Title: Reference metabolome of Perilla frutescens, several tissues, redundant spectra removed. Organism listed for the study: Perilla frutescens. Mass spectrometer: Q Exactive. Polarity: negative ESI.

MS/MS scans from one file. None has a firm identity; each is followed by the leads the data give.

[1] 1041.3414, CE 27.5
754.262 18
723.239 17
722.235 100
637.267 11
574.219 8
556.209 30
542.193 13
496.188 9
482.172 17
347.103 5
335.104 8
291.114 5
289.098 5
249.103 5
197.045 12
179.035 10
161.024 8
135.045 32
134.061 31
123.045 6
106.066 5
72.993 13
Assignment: Low-mass fragments fit 134.061 C8H8NO-, 123.045 C7H7O2-, 106.066 C7H8N-, 72.993 C2HO3-.

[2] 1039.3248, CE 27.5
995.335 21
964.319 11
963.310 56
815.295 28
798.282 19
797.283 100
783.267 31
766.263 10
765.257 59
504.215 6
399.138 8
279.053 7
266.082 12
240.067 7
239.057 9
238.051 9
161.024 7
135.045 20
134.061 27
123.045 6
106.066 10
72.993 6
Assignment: Precursor loses CO2 to 995.335. Low-mass fragments fit 106.066 C7H8N-, 72.993 C2HO3-.

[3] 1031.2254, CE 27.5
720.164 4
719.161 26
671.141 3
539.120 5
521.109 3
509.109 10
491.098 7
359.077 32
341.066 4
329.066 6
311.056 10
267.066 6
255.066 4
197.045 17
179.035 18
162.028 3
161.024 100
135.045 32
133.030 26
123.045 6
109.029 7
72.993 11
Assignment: Low-mass fragments fit 123.045 C7H7O2-, 109.029 C6H5O2-, 72.993 C2HO3-.
